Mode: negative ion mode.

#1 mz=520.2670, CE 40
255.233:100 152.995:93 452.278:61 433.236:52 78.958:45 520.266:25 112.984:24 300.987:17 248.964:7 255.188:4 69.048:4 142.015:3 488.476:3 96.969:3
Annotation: Best ion formula, uncertain: C24H43NO9P-. The spectrum may be mixed. RT = 9.1 min

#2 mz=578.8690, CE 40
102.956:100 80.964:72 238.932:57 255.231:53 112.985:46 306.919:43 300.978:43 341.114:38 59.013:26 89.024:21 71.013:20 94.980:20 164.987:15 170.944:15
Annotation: Not annotated. The spectrum may be mixed. RT = 9.1 min

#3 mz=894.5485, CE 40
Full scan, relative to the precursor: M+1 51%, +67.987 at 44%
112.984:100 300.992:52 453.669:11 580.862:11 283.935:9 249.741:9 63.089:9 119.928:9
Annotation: Best ion formula, uncertain: C46H82NNaO12P-. This ion alone may not settle the call. (p = 0.75). RT = 9.1 min.
Peak assignments: 112.984 = C2H2NaO4-; 300.992 = C5H11NaO11P-

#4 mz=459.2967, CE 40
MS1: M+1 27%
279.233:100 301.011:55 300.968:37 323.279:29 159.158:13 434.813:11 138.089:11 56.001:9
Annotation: Best ion formula, uncertain: C24H43O8-. RT = 9.1 min

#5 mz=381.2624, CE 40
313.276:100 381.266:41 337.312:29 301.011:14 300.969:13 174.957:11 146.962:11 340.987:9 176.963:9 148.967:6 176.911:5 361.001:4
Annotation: Best ion formula, uncertain: C20H38NaO5-. This ion alone may not settle the call. The spectrum may be mixed. RT = 9.1 min

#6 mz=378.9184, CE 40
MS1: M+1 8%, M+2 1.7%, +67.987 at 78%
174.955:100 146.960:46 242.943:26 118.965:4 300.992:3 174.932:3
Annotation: Reads as inorganic or metal-containing ion. (p = 0.80). RT = 9.1 min

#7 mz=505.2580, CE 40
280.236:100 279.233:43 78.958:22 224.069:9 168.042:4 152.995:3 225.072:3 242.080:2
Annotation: Best ion formula, uncertain: C24H42O9P-. The spectrum may be mixed. RT = 9.1 min

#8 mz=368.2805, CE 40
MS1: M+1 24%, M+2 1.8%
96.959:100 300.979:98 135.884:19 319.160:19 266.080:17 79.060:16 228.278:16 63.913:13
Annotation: Best ion formula, uncertain: C21H38NO4-. This ion alone may not settle the call. RT = 9.2 min

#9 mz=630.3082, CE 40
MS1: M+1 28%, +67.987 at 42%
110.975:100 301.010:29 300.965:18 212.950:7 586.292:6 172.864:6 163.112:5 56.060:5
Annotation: Formula candidates: C29H50N3O8P2- 0.11. RT = 9.2 min

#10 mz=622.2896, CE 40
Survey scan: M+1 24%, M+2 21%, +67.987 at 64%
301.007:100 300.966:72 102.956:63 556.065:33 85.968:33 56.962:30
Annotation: Best ion formula, uncertain: C27H51ClNNaO9P-. This ion alone may not settle the call. (p = 0.75). RT = 9.2 min

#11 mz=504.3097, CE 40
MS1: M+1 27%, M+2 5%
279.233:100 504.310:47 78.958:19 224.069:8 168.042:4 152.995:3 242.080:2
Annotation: C25H47NO7P-; most likely C25H48NO7P as [M-H]-. No structure assigned. RT = 9.2 min

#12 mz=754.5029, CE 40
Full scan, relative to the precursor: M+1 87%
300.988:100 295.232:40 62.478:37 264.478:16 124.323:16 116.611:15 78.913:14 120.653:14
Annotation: Best ion formula, uncertain: C41H73NO9P-. RT = 9.2 min

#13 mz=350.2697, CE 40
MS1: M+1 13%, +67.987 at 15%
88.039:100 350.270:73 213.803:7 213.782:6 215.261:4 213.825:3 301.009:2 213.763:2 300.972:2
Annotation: Formula candidates: C21H36NO3- 0.79. Top candidate: [M-H]- of C21H37NO3. RT = 9.2 min

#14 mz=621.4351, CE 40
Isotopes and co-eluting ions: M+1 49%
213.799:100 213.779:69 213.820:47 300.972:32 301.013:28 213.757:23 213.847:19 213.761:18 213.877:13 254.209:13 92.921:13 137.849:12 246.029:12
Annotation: Best ion formula, uncertain: C36H61O8-. This scan alone may not settle the call. Much of the strong signal is not assigned to this ion. RT = 9.2 min

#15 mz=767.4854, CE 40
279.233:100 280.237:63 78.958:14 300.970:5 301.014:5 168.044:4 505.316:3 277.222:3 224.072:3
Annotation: Ion formula C42H72O10P-; adduct and structure open. The spectrum may be mixed. RT = 9.2 min

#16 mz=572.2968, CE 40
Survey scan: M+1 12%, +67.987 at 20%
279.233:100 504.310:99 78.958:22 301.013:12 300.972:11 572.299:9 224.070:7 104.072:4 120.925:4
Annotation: Ion formula C26H48NNaO9P-; adduct and structure open. This ion alone may not settle the call. RT = 9.2 min

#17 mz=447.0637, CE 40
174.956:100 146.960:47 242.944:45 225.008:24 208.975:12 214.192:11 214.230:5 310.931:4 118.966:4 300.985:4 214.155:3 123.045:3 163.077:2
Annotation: Reads as inorganic or metal-containing ion. (p = 0.80) The spectrum may be mixed. RT = 9.2 min

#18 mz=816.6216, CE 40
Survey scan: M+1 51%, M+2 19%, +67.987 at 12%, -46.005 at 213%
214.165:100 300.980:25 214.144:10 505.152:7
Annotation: Best ion formula, uncertain: C45H86NO11-. This ion alone may not settle the call. Much of the strong signal is not assigned to this ion. RT = 9.3 min

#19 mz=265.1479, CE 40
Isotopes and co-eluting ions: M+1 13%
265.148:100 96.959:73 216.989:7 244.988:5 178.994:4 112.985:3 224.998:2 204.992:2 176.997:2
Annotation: Formula candidates: C12H25O4S- 0.21. RT = 9.3 min

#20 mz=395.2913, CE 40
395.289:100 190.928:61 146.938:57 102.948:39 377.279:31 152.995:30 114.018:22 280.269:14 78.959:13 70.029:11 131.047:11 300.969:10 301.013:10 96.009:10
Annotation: Best ion formula, uncertain: C22H39N2O4-. The spectrum may be mixed. RT = 9.3 min

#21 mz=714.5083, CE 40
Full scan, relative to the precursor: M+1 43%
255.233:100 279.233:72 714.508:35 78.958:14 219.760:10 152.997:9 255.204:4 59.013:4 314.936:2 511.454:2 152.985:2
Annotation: Ion formula C39H73NO8P-; adduct and structure open. This scan alone may not settle the call. RT = 9.3 min

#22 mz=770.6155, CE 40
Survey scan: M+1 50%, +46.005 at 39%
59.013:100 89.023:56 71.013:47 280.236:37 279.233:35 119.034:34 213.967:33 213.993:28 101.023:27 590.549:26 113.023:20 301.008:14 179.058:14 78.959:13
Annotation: Probably HexCer 38:1;O3, C44H85NO9, as [M-H]-. (p = 0.86). RT = 9.3 min.
Peak assignments: 59.013 = C2H3O2-; 71.013 = C3H3O2-; 89.023 = C3H5O3-; 101.023 = C4H5O3-; 113.023 = C5H5O3-; 119.034 = C4H7O4-; 179.058 = C9H9NO3-•; 590.549 = C38H72NO3-

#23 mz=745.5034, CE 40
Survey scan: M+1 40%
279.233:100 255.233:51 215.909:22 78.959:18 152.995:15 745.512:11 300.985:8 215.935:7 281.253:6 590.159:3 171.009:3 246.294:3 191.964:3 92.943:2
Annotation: Ion formula C40H74O10P-; adduct and structure open. This scan alone may not settle the call. RT = 9.3 min

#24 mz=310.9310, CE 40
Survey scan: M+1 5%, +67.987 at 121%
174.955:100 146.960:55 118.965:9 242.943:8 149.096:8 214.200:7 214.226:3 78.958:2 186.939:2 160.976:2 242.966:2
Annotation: Reads as inorganic or metal-containing ion. (p = 0.80). RT = 9.3 min

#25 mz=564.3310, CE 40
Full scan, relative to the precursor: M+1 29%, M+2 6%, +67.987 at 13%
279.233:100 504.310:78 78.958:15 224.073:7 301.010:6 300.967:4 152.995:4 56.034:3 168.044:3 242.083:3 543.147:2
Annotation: Best ion formula, uncertain: C27H51NO9P-. This ion alone may not settle the call. RT = 9.3 min

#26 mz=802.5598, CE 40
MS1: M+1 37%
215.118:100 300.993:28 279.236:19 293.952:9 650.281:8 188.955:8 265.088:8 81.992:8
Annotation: Best ion formula, uncertain: C43H81NO10P-. RT = 9.3 min

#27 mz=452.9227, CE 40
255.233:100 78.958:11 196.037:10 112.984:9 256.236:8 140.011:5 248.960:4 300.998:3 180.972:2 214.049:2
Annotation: Reads as inorganic or metal-containing ion. This scan alone may not settle the call. (p = 0.78) The spectrum may be mixed. RT = 9.3 min

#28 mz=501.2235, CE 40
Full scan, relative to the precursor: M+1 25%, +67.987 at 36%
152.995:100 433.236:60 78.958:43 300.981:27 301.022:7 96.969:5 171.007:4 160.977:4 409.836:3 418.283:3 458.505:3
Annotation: Tentatively the lipid LPA 18:2 (C21H39O7P, [M-H+HCOONa]-). This ion alone may not settle the call. (p = 0.69). RT = 9.3 min.
Peak assignments: 78.958 = O3P-; 96.969 = H2O4P-

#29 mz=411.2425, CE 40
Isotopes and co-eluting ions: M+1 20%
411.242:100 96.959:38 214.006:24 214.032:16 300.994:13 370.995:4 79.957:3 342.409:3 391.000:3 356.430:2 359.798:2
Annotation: Ion formula C19H38O7P-; adduct and structure open. The selected precursor is its M+2 isotope peak. RT = 9.3 min

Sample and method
Source: Triticum aestivum
MS platform: Thermo Q Exactive HF-X Orbitrap
Preparation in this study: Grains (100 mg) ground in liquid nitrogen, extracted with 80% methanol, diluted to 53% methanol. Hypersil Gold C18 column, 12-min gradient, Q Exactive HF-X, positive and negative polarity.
Study design: Two high-quality wheat cultivars with different processing quality were compared by untargeted metabolomics of mature grains. The design compares cultivar ZM7698 with ZM22 (the control), with six replicates each, in positive and negative ionisation modes.
Sample: strain: Zhengmai 7698; extract: 80% methanol; material: grain; method: negative polarity, C18
Project: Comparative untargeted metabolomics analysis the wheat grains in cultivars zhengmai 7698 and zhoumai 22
